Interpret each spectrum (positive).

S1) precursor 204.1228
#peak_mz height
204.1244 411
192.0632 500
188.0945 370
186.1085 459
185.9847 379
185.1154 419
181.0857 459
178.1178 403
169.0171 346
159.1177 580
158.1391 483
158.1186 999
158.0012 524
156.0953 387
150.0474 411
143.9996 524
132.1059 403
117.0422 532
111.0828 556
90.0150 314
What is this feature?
Tentative composition C9H18NO4+. Much of the strong signal is not assigned to this ion. Elutes at 2.9 min.

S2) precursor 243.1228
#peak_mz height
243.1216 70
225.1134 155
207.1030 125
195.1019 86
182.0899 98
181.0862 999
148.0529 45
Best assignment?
C12H19O5+; most likely C12H18O5 as [M+H]+. No structure assigned. A better scan would help confirm this. Elutes at 2.9 min.
Peak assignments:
- 181.0862 = C10H13O3+ (loss of C2H6O2)
- 195.1019 = C11H15O3+ (loss of CH4O2)
- 225.1134 = C12H17O4+ (loss of H2O)
- 243.1216 = C12H19O5+ precursor
Structure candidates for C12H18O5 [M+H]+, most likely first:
- 0.12 3-(2,4,5-trimethoxyphenyl)propane-1,2-diol, COc1cc(OC)c(OC)cc1CC(O)CO
- 0.10 COc1cc(CC(O)CO)cc(OC)c1OC
- 0.78 something else

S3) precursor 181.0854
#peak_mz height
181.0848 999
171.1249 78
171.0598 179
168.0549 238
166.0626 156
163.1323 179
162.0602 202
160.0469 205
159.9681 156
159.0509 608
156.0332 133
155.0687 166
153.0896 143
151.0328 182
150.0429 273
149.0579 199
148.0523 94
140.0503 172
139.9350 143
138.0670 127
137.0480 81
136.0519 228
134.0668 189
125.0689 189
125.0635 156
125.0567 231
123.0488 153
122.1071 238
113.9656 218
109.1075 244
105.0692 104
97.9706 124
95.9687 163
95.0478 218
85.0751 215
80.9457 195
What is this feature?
Composition C10H13O3+; not identified further. A better scan would help confirm this. Much of the strong signal is not assigned to this ion. Elutes at 3.0 min.

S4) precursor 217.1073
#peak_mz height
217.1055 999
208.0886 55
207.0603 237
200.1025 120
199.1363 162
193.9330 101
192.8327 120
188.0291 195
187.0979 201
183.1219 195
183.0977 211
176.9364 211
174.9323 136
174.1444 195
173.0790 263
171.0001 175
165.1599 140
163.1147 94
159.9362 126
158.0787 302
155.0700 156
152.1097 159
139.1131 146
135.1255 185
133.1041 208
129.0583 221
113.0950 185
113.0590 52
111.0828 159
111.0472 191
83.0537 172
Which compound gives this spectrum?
Tentative composition C10H17O5+. A better scan would help confirm this. Much of the strong signal is not assigned to this ion. Elutes at 3.0 min.

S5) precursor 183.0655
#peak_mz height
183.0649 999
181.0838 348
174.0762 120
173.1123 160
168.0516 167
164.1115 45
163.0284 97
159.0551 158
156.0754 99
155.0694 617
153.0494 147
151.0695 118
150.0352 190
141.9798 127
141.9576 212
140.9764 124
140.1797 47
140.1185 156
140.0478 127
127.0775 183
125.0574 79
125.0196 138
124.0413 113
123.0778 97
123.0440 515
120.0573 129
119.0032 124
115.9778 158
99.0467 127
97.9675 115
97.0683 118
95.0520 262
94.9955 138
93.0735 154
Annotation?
Composition C9H11O4+; not identified further. Much of the strong signal is not assigned to this ion. Elutes at 3.0 min.

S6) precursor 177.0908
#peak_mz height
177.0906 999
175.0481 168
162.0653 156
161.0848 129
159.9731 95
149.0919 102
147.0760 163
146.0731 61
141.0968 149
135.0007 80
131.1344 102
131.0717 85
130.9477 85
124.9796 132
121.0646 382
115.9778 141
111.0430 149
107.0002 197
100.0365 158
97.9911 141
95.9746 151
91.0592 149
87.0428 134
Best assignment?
C11H13O2+; most likely C11H12O2 as [M+H]+. No structure assigned. Much of the strong signal is not assigned to this ion. Elutes at 3.0 min.

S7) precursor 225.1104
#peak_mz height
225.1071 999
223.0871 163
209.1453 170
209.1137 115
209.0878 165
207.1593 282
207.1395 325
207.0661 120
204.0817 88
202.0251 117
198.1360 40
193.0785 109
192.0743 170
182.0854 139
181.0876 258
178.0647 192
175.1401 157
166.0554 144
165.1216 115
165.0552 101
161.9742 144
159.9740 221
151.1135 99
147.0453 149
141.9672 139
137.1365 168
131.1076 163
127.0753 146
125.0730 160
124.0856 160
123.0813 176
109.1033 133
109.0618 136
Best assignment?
By mass alone: 131.1076 C7H15O2+. No confident formula. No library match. Elutes at 3.0 min.

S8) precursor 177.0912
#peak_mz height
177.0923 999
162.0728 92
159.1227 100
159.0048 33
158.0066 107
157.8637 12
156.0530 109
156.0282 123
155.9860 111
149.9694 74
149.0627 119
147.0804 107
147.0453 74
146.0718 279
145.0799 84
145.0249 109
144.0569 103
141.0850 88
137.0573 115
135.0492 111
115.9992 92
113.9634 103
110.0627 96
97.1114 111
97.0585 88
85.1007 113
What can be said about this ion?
Tentative composition C11H13O2+. Elutes at 3.0 min.

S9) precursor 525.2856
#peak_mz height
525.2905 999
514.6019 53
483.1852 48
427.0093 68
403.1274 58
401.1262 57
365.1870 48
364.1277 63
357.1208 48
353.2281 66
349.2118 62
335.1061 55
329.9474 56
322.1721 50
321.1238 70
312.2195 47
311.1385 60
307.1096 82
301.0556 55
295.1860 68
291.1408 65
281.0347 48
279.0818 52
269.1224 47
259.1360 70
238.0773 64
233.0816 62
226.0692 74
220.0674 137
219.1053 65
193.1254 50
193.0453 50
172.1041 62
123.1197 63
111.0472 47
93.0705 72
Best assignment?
Tentative composition C22H46NaO12+. Another ion of the same compound would help confirm this. Elutes at 3.0 min.

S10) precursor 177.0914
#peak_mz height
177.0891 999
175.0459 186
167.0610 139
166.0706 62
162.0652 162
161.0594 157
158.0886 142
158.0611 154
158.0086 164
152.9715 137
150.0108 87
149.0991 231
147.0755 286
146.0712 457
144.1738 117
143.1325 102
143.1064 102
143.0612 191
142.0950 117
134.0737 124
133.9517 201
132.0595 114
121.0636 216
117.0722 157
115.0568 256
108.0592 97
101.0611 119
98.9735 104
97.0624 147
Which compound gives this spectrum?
No confident formula. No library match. Elutes at 3.0 min.

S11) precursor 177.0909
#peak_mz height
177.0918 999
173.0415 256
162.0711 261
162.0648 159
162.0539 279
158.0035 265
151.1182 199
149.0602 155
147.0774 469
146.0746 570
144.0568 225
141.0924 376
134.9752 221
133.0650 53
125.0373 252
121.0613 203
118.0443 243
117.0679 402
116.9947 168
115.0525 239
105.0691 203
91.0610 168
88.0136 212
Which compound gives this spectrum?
Tentative composition C11H13O2+. Much of the strong signal is not assigned to this ion. Elutes at 3.1 min.

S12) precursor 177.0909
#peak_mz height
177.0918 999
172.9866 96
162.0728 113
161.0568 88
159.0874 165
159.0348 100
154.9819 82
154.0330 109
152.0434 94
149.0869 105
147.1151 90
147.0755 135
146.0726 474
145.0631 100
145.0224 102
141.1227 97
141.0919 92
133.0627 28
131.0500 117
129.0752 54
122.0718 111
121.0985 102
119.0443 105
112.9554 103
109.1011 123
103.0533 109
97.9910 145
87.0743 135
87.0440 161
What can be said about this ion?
C11H13O2+; most likely C11H12O2 as [M+H]+. No structure assigned. Elutes at 3.1 min.

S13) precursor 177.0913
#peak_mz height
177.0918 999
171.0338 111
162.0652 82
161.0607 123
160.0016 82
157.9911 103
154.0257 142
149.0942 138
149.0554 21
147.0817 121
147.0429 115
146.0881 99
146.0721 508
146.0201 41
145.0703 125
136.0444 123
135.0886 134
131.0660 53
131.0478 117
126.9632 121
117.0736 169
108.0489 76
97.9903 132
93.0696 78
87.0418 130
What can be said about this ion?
C11H13O2+; most likely C11H12O2 as [M+H]+. No structure assigned. Elutes at 3.1 min.

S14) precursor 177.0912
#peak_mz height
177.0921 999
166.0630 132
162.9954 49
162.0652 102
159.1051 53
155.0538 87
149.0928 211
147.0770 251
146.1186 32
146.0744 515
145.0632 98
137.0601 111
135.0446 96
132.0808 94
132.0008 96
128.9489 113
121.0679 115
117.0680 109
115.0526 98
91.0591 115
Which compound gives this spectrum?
Tentative composition C11H13O2+. Elutes at 3.2 min.

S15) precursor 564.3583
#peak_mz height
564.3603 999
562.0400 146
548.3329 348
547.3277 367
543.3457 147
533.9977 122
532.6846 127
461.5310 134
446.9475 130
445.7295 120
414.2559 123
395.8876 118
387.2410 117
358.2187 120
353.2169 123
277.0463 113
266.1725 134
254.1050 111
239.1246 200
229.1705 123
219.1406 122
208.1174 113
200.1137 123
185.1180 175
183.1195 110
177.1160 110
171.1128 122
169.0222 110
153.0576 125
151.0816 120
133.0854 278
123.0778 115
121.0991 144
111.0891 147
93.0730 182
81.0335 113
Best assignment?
Tentative composition C24H54NO13+. A better scan would help confirm this. Elutes at 3.2 min.

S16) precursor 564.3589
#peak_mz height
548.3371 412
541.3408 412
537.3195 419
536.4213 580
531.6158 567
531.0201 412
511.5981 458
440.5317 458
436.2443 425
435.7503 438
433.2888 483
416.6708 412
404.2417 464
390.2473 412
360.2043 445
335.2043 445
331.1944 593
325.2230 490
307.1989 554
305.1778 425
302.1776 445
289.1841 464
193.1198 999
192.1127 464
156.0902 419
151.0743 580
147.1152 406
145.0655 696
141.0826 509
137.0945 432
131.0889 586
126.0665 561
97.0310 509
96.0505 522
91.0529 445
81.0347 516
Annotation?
Tentative composition C24H54NO13+. A better scan would help confirm this. Much of the strong signal is not assigned to this ion. Elutes at 3.2 min.

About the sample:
Organism or sample type: Homo sapiens
Mass spectrometer: maXis
Preparation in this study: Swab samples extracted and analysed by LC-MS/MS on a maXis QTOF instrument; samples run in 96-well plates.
Run details: material: skin of right hand
Project: Amazon skin and environmental samples
Tags: Amazon, skin, environment
